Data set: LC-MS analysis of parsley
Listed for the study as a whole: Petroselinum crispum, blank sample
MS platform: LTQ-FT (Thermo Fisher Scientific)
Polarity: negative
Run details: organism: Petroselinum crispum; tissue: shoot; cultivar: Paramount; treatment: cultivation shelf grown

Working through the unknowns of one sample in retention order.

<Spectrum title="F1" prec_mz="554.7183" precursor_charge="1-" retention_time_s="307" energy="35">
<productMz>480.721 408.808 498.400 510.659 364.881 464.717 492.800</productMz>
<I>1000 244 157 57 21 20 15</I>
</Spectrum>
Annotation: Likely inorganic or metal-containing ion.

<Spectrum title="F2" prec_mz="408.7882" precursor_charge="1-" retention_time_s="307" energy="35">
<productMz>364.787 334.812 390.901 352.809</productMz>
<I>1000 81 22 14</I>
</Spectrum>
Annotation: Likely inorganic or metal-containing ion.

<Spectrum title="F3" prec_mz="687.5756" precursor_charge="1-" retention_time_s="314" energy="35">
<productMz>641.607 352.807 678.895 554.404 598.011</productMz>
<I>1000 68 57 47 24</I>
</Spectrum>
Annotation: Likely inorganic or metal-containing ion.
